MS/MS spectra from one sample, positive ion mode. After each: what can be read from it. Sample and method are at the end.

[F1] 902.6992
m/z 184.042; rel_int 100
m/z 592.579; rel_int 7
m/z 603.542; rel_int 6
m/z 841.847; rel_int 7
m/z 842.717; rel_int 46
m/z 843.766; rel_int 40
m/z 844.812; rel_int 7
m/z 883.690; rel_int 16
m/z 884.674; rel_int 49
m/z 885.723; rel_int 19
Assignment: Best ion formula, uncertain: C54H97NO7P+. A better scan would help confirm this. RT 1426 s.

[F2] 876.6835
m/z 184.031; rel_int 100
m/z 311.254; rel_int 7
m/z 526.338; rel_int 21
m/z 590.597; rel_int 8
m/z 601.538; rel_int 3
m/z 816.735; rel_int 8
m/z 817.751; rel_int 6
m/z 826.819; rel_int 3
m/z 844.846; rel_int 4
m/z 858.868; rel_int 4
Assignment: Likely the lipid PC O-44:6 (C52H94NO7P, [M+H]+). A better scan would help confirm this. Estimated probability 0.75. RT 1433 s.

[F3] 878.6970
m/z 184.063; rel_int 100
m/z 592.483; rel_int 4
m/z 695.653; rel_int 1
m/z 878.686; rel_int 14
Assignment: Best ion formula, uncertain: C52H97NO7P+. A better scan would help confirm this. Some main peaks are unassigned, so the spectrum may be mixed. RT 1435 s.

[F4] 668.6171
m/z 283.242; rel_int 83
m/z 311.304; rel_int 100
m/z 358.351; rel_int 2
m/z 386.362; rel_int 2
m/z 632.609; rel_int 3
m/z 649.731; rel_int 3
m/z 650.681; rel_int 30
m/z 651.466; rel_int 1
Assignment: Ion formula C41H82NO5+; adduct and structure open. A better scan would help confirm this. RT 1436 s.

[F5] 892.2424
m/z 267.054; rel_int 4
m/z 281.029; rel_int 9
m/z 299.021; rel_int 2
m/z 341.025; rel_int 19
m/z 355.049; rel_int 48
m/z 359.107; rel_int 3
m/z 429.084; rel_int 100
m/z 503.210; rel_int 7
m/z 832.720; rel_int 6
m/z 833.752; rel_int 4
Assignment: Likely siloxane background ion. A better scan would help confirm this. Estimated probability 0.93. RT 1439 s.

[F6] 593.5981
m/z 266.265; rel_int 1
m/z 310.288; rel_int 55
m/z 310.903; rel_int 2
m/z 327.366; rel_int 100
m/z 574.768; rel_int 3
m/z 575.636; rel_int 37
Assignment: Best ion formula, uncertain: C38H77N2O2+. A better scan would help confirm this. Some main peaks are unassigned, so the spectrum may be mixed. RT 1440 s.

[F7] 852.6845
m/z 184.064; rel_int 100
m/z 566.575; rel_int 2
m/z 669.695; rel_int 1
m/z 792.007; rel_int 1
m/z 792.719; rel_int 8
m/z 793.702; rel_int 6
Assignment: Likely the lipid PC 42:2 (C50H96NO8P, [M+H-H2O]+). A better scan would help confirm this. Estimated probability 0.72. RT 1441 s.

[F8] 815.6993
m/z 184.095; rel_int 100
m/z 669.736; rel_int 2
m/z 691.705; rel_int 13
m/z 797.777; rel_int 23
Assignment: Best ion formula, uncertain: C47H96N2O6P+. RT 1443 s.

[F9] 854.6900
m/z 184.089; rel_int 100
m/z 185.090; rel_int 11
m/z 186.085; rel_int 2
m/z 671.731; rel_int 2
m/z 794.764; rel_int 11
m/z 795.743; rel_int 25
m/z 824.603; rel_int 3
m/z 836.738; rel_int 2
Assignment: Tentatively the lipid PC O-42:4 (C50H94NO7P, [M+H]+). What was isolated is the M+2 isotope of that ion. Estimated probability 0.69. RT 1444 s.

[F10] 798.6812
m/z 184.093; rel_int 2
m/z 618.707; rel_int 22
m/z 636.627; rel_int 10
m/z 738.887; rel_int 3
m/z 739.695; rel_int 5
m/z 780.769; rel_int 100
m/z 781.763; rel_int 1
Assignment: Ion formula C47H92NO8+; adduct and structure open. A better scan would help confirm this. Some main peaks are unassigned, so the spectrum may be mixed. RT 1444 s.

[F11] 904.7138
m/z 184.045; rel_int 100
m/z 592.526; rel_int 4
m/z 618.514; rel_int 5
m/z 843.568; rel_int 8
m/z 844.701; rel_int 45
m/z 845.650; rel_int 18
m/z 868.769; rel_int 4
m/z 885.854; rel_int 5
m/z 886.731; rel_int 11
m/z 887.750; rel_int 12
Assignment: Best ion formula, uncertain: C54H99NO7P+. A better scan would help confirm this. RT 1445 s.

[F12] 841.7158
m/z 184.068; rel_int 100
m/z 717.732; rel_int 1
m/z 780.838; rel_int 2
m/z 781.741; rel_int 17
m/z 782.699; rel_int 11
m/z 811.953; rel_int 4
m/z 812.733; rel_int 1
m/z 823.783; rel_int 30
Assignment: Ion formula C49H98N2O6P+; adduct and structure open. A better scan would help confirm this. RT 1454 s.

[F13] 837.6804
m/z 146.982; rel_int 10; ann C2H5NaO4P+
m/z 614.624; rel_int 3
m/z 632.635; rel_int 2
m/z 654.617; rel_int 100
m/z 778.609; rel_int 42; ann C44H86NNaO6P+ (C3H9N lost)
m/z 837.683; rel_int 3; ann C47H95N2NaO6P+ precursor
Assignment: Likely the lipid SM 42:1;O2 (C47H95N2O6P, [M+Na]+). Estimated probability 0.83. RT 1457 s.

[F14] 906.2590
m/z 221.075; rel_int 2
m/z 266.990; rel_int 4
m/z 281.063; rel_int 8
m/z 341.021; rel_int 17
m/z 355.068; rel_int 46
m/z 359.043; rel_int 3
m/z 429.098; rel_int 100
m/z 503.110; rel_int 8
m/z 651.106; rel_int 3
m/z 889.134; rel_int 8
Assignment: Likely siloxane background ion. A better scan would help confirm this. Estimated probability 0.93. RT 1459 s.

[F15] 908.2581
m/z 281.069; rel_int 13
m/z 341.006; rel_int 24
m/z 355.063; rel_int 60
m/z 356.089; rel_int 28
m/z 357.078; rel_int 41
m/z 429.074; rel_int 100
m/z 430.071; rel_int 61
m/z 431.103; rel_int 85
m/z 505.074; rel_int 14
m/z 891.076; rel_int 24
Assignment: Likely siloxane background ion. A better scan would help confirm this. Estimated probability 0.93. RT 1460 s.

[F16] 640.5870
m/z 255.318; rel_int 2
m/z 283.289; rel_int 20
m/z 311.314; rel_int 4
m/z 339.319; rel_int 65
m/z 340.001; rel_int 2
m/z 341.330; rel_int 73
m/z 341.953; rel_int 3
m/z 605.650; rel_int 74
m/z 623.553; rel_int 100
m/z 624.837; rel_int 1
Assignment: Best ion formula, uncertain: C39H78NO5+. A better scan would help confirm this. RT 1461 s.

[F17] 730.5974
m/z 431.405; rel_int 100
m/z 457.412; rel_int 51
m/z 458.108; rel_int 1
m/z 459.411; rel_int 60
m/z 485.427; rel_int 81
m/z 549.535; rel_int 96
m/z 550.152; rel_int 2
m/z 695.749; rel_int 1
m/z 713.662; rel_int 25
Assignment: Best ion formula, uncertain: C45H80NO6+. A better scan would help confirm this. RT 1463 s.

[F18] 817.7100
m/z 184.087; rel_int 100
m/z 185.070; rel_int 30; ann C4H14N2O4P+
m/z 186.071; rel_int 9
m/z 693.807; rel_int 1
m/z 757.802; rel_int 2
m/z 799.195; rel_int 2
m/z 799.814; rel_int 27
Assignment: Ion C47H98N2O6P+, likely [M+H]+ of C47H97N2O6P; structure open. A better scan would help confirm this. Estimated probability 0.75. RT 1468 s.

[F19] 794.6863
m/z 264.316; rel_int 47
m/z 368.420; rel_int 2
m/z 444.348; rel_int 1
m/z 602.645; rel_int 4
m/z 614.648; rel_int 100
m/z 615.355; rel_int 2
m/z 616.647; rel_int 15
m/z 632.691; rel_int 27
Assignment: Ion formula C48H92NO7+; adduct and structure open. A better scan would help confirm this. RT 1469 s.

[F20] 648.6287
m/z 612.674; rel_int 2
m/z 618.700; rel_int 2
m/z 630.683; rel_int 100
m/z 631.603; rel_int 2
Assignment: Best ion formula, uncertain: C42H82NO3+. Some main peaks are unassigned, so the spectrum may be mixed. RT 1471 s.

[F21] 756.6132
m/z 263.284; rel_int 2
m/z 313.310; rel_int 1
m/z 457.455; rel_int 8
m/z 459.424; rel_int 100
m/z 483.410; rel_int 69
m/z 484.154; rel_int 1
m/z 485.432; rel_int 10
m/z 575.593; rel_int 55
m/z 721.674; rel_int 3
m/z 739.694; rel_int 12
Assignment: Ion formula C47H82NO6+; adduct and structure open. A better scan would help confirm this. RT 1472 s.

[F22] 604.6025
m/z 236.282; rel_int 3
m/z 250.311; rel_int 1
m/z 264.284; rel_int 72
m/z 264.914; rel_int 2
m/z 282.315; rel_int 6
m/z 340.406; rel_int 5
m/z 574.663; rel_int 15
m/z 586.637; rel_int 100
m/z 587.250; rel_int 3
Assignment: Best ion formula, uncertain: C40H78NO2+. A better scan would help confirm this. Some main peaks are unassigned, so the spectrum may be mixed. RT 1473 s.

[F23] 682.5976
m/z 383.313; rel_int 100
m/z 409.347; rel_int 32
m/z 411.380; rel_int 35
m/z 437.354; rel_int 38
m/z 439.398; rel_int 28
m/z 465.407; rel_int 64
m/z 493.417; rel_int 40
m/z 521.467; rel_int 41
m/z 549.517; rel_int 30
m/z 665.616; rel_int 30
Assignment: Ion formula C41H80NO6+; adduct and structure open. A better scan would help confirm this. RT 1477 s.

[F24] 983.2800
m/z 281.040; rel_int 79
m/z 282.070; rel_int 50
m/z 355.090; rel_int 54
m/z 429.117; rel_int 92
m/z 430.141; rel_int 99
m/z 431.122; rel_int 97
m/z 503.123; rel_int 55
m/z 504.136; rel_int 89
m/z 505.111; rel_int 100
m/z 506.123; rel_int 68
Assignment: Best ion formula, uncertain: C43H52NO25+. What was isolated is the M+1 isotope of that ion. Estimated probability 0.71. RT 1481 s.

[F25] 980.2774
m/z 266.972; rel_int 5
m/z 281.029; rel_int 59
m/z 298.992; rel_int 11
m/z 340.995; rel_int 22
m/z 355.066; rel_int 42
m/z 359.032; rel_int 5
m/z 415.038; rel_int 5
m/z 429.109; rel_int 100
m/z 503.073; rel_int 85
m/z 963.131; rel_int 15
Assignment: Likely siloxane background ion. A better scan would help confirm this. Estimated probability 0.93. RT 1488 s.

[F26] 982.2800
m/z 281.097; rel_int 68; ann C21H13O+
m/z 341.094; rel_int 31
m/z 355.057; rel_int 62
m/z 429.096; rel_int 100; ann C25H17O7+
m/z 430.119; rel_int 52; ann C14H24NO14+
m/z 431.069; rel_int 84
m/z 503.063; rel_int 80
m/z 504.150; rel_int 66; ann C24H26NO11+
m/z 505.141; rel_int 89
m/z 965.166; rel_int 41
Assignment: Best ion formula, uncertain: C43H52NO25+. A better scan would help confirm this. Estimated probability 0.73. RT 1489 s.

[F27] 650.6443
m/z 95.085; rel_int 3
m/z 97.101; rel_int 2
m/z 109.101; rel_int 2
m/z 266.284; rel_int 21; ann C18H36N+
m/z 268.300; rel_int 10; ann C18H38N+
m/z 284.295; rel_int 40; ann C18H38NO+
m/z 302.305; rel_int 7; ann C18H40NO2+
m/z 366.373; rel_int 3
m/z 614.624; rel_int 8; ann C42H80NO+ (2 H2O lost)
m/z 632.635; rel_int 100; ann C42H82NO2+ (H2O lost)
Assignment: Tentatively the lipid Cer 42:1;O2 (C42H83NO3, [M+H]+). Estimated probability 0.67. RT 1489 s.

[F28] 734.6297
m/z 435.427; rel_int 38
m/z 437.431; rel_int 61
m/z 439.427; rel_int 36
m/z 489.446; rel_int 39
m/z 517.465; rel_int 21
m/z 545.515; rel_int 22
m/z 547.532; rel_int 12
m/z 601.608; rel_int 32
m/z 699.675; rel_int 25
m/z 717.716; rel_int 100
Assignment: Ion formula C45H84NO6+; adduct and structure open. A better scan would help confirm this. Some main peaks are unassigned, so the spectrum may be mixed. RT 1493 s.

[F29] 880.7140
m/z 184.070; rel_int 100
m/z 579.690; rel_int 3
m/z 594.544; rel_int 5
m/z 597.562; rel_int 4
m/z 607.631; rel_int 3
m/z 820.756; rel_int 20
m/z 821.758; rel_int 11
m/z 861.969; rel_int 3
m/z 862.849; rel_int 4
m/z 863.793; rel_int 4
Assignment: Best ion formula, uncertain: C52H99NO7P+. A better scan would help confirm this. RT 1494 s.

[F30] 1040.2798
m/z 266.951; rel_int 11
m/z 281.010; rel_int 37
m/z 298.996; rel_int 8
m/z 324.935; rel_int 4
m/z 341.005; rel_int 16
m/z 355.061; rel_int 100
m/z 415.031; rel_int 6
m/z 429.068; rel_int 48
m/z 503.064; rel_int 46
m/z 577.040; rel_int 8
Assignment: Likely siloxane background ion. A better scan would help confirm this. Estimated probability 0.93. RT 1496 s.

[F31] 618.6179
m/z 250.286; rel_int 9
m/z 252.265; rel_int 2
m/z 264.284; rel_int 62
m/z 264.942; rel_int 2
m/z 282.308; rel_int 5
m/z 354.374; rel_int 4
m/z 588.628; rel_int 15
m/z 600.606; rel_int 100; ann C41H78NO+ (H2O lost)
m/z 601.233; rel_int 2
Assignment: Best ion formula, uncertain: C41H80NO2+. Estimated probability 0.63. RT 1499 s.

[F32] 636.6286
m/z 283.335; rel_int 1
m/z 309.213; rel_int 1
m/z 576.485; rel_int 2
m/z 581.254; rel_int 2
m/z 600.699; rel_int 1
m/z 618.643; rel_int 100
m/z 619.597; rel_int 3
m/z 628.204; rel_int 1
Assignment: Best ion formula, uncertain: C41H82NO3+. This ion alone may not settle the call. Some main peaks are unassigned, so the spectrum may be mixed. RT 1499 s.

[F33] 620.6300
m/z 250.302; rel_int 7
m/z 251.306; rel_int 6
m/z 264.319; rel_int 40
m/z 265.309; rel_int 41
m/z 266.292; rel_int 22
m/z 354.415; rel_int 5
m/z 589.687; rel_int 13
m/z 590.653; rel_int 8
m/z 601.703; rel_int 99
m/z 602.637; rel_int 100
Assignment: Likely inorganic or metal-containing ion. Estimated probability 0.80. RT 1500 s.

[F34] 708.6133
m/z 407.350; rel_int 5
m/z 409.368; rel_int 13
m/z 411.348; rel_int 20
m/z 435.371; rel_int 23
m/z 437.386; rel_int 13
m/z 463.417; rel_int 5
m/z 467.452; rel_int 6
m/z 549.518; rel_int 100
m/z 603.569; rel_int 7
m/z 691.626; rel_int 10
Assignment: Ion formula C43H82NO6+; adduct and structure open. A better scan would help confirm this. Some main peaks are unassigned, so the spectrum may be mixed. RT 1503 s.

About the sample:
Organism: Homo sapiens
MS platform: LTQ Velos ETD
Study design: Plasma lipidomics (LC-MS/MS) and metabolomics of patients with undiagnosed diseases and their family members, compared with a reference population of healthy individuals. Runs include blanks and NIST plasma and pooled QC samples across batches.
Method: LC-MS/MS lipidomics, positive mode
Material: blood plasma
Clinical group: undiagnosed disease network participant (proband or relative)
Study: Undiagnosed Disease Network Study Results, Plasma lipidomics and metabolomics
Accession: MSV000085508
